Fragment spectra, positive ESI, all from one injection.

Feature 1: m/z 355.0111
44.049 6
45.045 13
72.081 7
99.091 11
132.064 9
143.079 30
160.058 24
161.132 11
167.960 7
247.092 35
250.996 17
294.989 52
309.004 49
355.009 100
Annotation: Neutral losses: CH2O2 to 309.004, C2H4O2 to 294.989. Low-mass fragments fit 99.091 C5H11N2+, 72.081 C4H10N+, 44.049 C2H6N+. tR 61.0 min.

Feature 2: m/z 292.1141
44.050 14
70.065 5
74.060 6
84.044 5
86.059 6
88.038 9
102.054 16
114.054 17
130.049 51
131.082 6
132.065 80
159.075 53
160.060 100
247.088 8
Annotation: [M+H]+ of C10H17N3O7; best candidate, uncertain: NC(=O)CN(CCN(CC(=O)O)CC(=O)O)CC(=O)O. Class: Carboxylic acids and derivatives. (p = 0.66). tR 60.8 min.
Peak formulas, by exact mass: 44.050: C2H6N+; 70.065: C4H8N+; 74.060: C3H8NO+; 84.044: C4H6NO+; 86.059: C4H8NO+; 102.054: C4H8NO2+ (C6H10N2O5 lost); 130.049: C5H8NO3+ (C5H10N2O4 lost); 131.082: C5H11N2O2+ (C5H7NO5 lost); 132.065: C5H10NO3+ (C5H8N2O4 lost); 160.060: C6H10NO4+ (C4H8N2O3 lost)
Possible structures for C10H17N3O7 [M+H]+ (probability): NC(=O)CN(CCN(CC(=O)O)CC(=O)O)CC(=O)O: 0.66; other: 0.34

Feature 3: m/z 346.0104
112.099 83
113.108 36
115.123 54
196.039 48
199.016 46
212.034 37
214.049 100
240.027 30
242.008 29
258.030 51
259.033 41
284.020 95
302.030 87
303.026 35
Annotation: Low-mass fragments fit 115.123 C6H15N2+, 113.108 C6H13N2+. tR 61.0 min.

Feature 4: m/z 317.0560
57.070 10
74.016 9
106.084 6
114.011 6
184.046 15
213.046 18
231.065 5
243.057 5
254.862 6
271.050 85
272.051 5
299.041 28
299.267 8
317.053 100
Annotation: Neutral losses: CH2O2 to 271.050. Low-mass fragments fit 57.070 C4H9+. tR 60.7 min.

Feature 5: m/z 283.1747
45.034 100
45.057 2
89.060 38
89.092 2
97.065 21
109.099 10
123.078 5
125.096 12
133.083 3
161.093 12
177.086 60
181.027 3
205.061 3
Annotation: [M+H]+ of C12H26O7, probably Hexaethylene glycol, OCCOCCOCCOCCOCCOCCO. Class: Organooxygen compounds. This scan alone may not settle the call. (p = 0.79). tR 60.8 min.
Peak formulas, by exact mass: 45.034: C2H5O+; 89.060: C4H9O2+ (*CCOCCO); 97.065: C6H9O+ (C6H18O6 lost); 125.096: C8H13O+ (C4H14O6 lost)
Possible structures for C12H26O7 [M+H]+ (probability): Hexaethylene glycol, OCCOCCOCCOCCOCCOCCO: 0.79; other: 0.21

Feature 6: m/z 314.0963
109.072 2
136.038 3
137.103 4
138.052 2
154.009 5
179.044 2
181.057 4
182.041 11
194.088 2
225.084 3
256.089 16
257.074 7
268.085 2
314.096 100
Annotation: [M+Na]+ of C10H17N3O7; best candidate, uncertain: NC(=O)CN(CCN(CC(=O)O)CC(=O)O)CC(=O)O. Class: Carboxylic acids and derivatives. (p = 0.65). tR 61.0 min.
Peak formulas, by exact mass: 136.038: C5H7NNaO2+ (C5H10N2O5 lost); 138.052: C5H9NNaO2+ (C5H8N2O5 lost); 179.044: C6H8N2NaO3+ (C4H9NO4 lost); 225.084: C8H14N2NaO4+ (C2H3NO3 lost); 256.089: C8H15N3NaO5+ (C2H2O2 lost); 257.074: C8H14N2NaO6+ (C2H3NO lost); 314.096: precursor
Possible structures for C10H17N3O7 [M+Na]+ (probability): NC(=O)CN(CCN(CC(=O)O)CC(=O)O)CC(=O)O: 0.65; O=NCCN(CCN(CC(=O)O)CC(=O)O)CC(=O)O (in silico): 0.03; other: 0.32

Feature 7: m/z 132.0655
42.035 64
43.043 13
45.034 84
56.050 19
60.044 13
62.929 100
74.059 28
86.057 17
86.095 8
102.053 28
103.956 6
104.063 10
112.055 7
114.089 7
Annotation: Ion C5H10NO3+, likely [M+H]+ of C5H9NO3; structure open. This scan alone may not settle the call. (p = 0.85). tR 60.8 min.
Peak formulas, by exact mass: 42.035: C2H4N+ (C3H6O3 lost); 45.034: C2H5O+ (C3H5NO2 lost); 56.050: C3H6N+ (C2H4O3 lost); 60.044: C2H6NO+ (C3H4O2 lost); 74.059: C3H8NO+ (C2H2O2 lost)
Possible structures for C5H9NO3 [M+H]+ (probability): 3-(2-hydroxyethyl)-1,3-oxazolidin-5-one, O=C1CN(CCO)CO1: 0.09; 2-(1,3-oxazolidin-3-yl)acetic acid, O=C(O)CN1CCOC1: 0.08; other: 0.83

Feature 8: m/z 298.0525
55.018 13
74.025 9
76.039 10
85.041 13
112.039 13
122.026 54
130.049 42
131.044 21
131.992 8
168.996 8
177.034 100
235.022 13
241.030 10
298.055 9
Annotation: [M+H]+ of C8H15N3O5S2; probably Cystinylglycine, NC(CSSCC(N)C(=O)NCC(=O)O)C(=O)O or a near isomer. Class: Carboxylic acids and derivatives. (p = 0.81). tR 61.2 min.
Peak formulas, by exact mass: 55.018: C3H3O+; 74.025: C2H4NO2+; 76.039: C2H6NO2+; 85.041: C3H5N2O+; 112.039: C5H6NO2+ (C3H10N2O3S2 lost); 122.026: C3H8NO2S+ (C5H8N2O3S lost); 130.049: C5H8NO3+ (C3H8N2O2S2 lost); 131.992: C3H2NO5+ (C5H14N2S2 lost); 168.996: C7H5O3S+ (CH11N3O2S lost); 177.034: C5H9N2O3S+ (C3H7NO2S lost); 235.022: C7H11N2O3S2+ (CH5NO2 lost); 241.030: C6H13N2O4S2+ (C2H3NO lost); 298.055: precursor
Possible structures for C8H15N3O5S2 [M+H]+ (probability): Cystinylglycine, NC(CSSCC(N)C(=O)NCC(=O)O)C(=O)O: 0.81; NCC(=O)NC(CSSCC(N)C(=O)O)C(=O)O: 0.04; other: 0.15

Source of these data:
Organism or sample type: Homo sapiens
Instrument: 6545 Q-TOF LC/MS
Run details: dose: 8 uL injection
Data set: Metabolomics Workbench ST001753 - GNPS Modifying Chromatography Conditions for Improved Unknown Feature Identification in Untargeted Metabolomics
